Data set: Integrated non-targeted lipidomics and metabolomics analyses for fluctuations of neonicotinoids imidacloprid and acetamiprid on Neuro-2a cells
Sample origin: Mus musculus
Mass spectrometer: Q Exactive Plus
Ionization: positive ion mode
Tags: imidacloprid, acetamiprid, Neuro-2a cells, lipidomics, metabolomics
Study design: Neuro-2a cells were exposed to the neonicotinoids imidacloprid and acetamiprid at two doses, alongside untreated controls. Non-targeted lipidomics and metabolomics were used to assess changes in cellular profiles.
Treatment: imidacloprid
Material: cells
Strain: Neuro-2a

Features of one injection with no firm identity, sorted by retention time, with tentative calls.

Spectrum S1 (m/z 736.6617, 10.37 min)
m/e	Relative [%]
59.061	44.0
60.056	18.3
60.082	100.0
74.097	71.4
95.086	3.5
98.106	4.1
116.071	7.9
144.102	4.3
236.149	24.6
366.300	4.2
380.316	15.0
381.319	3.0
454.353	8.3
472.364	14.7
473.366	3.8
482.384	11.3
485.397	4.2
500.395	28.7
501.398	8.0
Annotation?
Fragments with one fitting formula: 116.071 C5H10NO2+, 74.097 C4H12N+, 60.082 C3H10N+, 59.061 C2H7N2+.

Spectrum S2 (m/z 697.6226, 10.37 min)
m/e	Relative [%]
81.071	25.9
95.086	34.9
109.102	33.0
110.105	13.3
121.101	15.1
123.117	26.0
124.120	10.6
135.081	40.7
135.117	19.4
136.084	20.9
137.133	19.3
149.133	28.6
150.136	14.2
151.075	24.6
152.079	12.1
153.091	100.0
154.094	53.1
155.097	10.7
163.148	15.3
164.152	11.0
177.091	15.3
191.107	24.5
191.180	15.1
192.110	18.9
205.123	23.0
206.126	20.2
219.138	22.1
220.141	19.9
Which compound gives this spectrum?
Fragments with one fitting formula: 149.133 C11H17+, 135.081 C9H11O+, 109.102 C8H13+, 95.086 C7H11+, 81.071 C6H9+.

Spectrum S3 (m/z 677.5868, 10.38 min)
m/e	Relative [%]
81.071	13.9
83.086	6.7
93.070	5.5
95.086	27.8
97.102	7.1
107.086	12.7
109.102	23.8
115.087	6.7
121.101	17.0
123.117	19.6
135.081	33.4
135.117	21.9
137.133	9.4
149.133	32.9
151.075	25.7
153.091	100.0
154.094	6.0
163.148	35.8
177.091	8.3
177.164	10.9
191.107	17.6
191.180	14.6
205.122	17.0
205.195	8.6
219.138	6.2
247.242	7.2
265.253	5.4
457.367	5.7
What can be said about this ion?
Assigned ions: 163.148 C12H19+, 153.091 C9H13O2+, 149.133 C11H17+, 135.081 C9H11O+. C46H77O3+; most likely C46H76O3 as [M+H]+. No structure assigned.
Chance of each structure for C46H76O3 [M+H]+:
CCCCCCCCCCCCCCCCCC(=O)Oc1cc2c(c(C)c1C)OC(C)(CCC=C(C)CCC=C(C)CCC=C(C)C)CC2 (in silico) (0.14)
CC(C)=CCCC(C)=CCCC(C)=CCCC(=O)Oc1c(C)c(C)c2c(c1C)CCC(C)(CCCC(C)CCCC(C)CCCC(C)C)O2 (0.04)
other (0.82)

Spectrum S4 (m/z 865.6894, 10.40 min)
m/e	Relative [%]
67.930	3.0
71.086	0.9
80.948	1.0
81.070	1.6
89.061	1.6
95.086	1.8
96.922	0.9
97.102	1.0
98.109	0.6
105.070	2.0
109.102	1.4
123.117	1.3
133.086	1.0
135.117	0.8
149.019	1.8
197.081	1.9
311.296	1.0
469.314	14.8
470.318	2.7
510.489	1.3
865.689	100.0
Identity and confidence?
Main product ions: 469.314 C24H46NaO7+, 197.081 C10H13O4+, 105.070 C8H9+. [M+Na]+ of C53H94O7; a weak lead is CCCCCCCCCCCCCCCCCC(=O)OCC1OC(OC2CCC3(C)C(=CCC4C3CCC3(C)C(C(C)CCC(CC)C(C)C)CCC43)C2)C(O)C(O)C1O or something close to it.
Chance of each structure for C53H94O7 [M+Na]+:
CCCCCCCCCCCCCCCCCC(=O)OCC1OC(OC2CCC3(C)C(=CCC4C3CCC3(C)C(C(C)CCC(CC)C(C)C)CCC43)C2)C(O)C(O)C1O (0.61)
CCCCCCCCCCCCCCCCCCC(=O)OCC1OC(OC2CCC3(C)C(=CCC4C3CCC3(C)C(C(C)CCC(C)C(C)C)CCC43)C2)C(O)C(O)C1O (0.04)
other (0.35)

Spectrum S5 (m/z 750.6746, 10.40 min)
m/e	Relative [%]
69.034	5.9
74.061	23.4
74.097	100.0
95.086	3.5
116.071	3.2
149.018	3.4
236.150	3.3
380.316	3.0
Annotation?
Fragments with one fitting formula: 74.097 C4H12N+, 74.061 C3H8NO+, 69.034 C4H5O+. Tentative formulas, best first: C50H88NO3+ (score 0.79, explains 82%).

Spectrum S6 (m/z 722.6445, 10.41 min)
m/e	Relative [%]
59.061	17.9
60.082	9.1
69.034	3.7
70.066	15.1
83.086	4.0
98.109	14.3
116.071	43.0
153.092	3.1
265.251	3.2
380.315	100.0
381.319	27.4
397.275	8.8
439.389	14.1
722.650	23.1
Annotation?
Fragments with one fitting formula: 116.071 C5H10NO2+, 70.066 C4H8N+, 60.082 C3H10N+, 59.061 C2H7N2+.

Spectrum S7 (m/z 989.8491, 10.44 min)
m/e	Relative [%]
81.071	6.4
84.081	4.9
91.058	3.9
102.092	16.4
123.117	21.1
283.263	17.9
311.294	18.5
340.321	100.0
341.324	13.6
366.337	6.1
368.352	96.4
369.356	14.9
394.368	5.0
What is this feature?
Fragments with one fitting formula: 102.092 C5H12NO+, 81.071 C6H9+.

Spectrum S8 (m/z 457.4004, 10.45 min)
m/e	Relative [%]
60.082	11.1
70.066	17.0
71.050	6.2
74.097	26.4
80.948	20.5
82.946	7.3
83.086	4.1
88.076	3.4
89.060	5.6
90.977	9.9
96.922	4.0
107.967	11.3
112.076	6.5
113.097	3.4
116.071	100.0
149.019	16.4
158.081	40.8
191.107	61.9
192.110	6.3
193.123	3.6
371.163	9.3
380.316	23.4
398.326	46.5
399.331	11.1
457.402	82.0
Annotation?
Fragments with one fitting formula: 116.071 C5H10NO2+, 112.076 C6H10NO+, 74.097 C4H12N+, 70.066 C4H8N+, 60.082 C3H10N+. Tentative formulas, best first: C26H53N2O4+ (score 0.32, explains 68%).
